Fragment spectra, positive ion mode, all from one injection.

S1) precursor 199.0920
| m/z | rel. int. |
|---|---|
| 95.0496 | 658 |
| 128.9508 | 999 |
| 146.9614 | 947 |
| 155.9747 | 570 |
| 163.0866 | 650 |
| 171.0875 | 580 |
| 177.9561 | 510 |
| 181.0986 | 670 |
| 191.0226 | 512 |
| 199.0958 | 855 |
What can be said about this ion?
Fragments with one fitting formula: 171.0875 C6H11N4O2+, 95.0496 C6H7O+. Formula: undetermined. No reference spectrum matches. RT = 32 s

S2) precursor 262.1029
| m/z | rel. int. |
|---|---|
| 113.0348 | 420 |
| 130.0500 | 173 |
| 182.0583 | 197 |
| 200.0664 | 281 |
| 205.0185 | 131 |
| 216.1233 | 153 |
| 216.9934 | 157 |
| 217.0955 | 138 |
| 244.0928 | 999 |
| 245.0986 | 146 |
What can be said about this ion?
Neutral losses: H2O to 244.0928. Tentative composition C9H16N3O6+. RT = 34 s

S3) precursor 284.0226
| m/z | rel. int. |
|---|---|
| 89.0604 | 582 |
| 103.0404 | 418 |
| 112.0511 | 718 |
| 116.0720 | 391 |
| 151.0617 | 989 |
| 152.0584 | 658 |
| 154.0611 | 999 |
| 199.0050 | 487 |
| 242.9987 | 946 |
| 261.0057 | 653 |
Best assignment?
Formula: undetermined. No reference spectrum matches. RT = 35 s

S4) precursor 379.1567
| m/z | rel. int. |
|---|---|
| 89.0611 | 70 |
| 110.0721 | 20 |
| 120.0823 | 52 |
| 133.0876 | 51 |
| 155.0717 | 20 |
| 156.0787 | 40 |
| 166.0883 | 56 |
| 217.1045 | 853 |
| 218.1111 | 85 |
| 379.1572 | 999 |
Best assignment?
Neutral losses: C6H10O5 to 217.1045. Ion C14H28NaO10+, likely [M+Na]+ of C14H28O10; structure open. RT = 36 s.
Possible structures for C14H28O10 [M+Na]+ (probability): OCCOCCOCCOCCOC1OC(CO)C(O)C(O)C1O 48% | something else 52%

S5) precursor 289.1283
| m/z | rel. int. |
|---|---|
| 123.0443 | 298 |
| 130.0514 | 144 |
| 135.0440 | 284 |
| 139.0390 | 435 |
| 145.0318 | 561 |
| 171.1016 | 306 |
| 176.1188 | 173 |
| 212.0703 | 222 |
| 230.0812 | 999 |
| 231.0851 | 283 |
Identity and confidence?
Fragments with one fitting formula: 123.0443 C7H7O2+. Formula: undetermined. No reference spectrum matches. RT = 46 s

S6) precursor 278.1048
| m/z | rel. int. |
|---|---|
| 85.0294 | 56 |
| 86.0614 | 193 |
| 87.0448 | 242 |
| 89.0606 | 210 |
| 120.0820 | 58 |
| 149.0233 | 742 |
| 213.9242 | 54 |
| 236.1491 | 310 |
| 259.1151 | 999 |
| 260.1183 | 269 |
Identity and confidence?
Fragments with one fitting formula: 89.0606 C4H9O2+, 87.0448 C4H7O2+, 85.0294 C4H5O2+. Formula: undetermined. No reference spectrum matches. RT = 55 s

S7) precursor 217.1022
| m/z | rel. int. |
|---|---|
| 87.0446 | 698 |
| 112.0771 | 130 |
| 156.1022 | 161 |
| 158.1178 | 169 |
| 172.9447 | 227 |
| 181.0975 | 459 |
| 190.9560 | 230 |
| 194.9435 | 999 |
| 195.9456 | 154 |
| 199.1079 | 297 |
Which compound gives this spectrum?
Fragments with one fitting formula: 158.1178 C8H16NO2+, 156.1022 C8H14NO2+, 87.0446 C4H7O2+. Formula: undetermined. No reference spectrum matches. RT = 65 s

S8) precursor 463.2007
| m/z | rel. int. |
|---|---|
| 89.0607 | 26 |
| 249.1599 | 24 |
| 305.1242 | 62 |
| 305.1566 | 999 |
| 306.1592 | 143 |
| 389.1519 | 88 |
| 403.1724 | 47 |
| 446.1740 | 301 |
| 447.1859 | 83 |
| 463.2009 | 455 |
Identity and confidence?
Neutral losses: NH3 to 446.1740. Formula candidates: C22H31N4O5S+ (score 0.62, explains 74%). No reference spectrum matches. RT = 82 s

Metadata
Species: Homo sapiens
Mass spectrometer: Q Exactive
Preparation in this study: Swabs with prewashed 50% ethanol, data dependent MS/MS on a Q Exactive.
Extract: 50% ethanol swab
Material: skin or object surface swab
Dataset: MS Group 4 Person 4.1 through 4.4
